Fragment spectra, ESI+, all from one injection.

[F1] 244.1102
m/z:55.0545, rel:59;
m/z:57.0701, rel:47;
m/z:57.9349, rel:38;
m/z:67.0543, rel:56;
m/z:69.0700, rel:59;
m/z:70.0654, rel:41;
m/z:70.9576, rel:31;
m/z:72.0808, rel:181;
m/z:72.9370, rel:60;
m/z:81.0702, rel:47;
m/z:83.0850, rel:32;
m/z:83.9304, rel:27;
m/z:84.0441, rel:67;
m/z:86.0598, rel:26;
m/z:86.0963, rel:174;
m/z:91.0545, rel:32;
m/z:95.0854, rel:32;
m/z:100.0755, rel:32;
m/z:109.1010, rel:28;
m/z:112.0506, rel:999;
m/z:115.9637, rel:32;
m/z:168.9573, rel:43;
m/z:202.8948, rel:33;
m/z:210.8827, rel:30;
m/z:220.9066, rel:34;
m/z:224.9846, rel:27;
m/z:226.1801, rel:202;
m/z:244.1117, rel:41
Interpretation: Low-mass fragments fit 112.0506 C4H6N3O+, 86.0963 C5H12N+, 84.0441 C4H6NO+, 72.0808 C4H10N+, 69.0700 C5H9+, 67.0543 C5H7+, 55.0545 C4H7+. Often a marker: 86.0963 (leucine or isoleucine immonium); isomers are possible. Retention time: 5.9 min.

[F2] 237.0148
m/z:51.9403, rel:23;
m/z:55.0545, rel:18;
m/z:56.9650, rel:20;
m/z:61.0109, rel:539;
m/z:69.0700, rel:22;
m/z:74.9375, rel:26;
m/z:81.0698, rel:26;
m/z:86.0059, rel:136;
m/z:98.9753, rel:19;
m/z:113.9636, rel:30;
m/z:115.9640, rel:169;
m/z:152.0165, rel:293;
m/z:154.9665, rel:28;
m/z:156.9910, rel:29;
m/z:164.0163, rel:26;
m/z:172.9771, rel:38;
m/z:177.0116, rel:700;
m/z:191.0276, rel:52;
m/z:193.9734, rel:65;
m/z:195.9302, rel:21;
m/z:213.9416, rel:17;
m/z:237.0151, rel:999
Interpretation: [M+H]+ of C10H8N2OS2; best candidate, uncertain: 2-(4,5-dihydro-1,3-thiazol-2-yl)-1,3-benzothiazol-6-ol, Oc1ccc2nc(C3=NCCS3)sc2c1. Retention time: 5.9 min.
Structure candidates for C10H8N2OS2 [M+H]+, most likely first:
2-(4,5-dihydro-1,3-thiazol-2-yl)-1,3-benzothiazol-6-ol, Oc1ccc2nc(C3=NCCS3)sc2c1, p=0.52
other, p=0.48
Fragment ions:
m/z 61.0109 C2H5S+ (C8H4N2OS lost)
m/z 86.0059 C3H4NS+ (C7H5NOS lost)
m/z 152.0165 C7H6NOS+ (C3H3NS lost)
m/z 177.0116 C8H5N2OS+ (C2H4S lost)
m/z 191.0276 C9H7N2OS+ (CH2S lost)
m/z 237.0151 C10H9N2OS2+ precursor

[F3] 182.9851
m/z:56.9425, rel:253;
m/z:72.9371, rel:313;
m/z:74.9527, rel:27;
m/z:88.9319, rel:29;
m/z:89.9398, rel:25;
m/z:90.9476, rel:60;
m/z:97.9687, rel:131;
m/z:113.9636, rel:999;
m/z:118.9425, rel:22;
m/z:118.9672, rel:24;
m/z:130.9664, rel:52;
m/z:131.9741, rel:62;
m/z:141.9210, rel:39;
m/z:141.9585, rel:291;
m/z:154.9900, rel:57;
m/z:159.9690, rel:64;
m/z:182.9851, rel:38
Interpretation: Likely inorganic or metal-containing ion. Retention time: 5.9 min.

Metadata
Species: Mus musculus
Mass spectrometer: Q Exactive
Sample metadata: setting: jejunum; treatment: uninfected control; time: 12 days post infection; material: small intestine tissue; distance from anus: 35 cm; health: healthy; method: C8 reverse phase, positive mode, Q Exactive ddMS2
Study: Mice GIMap Small-Intestine Positive
Repository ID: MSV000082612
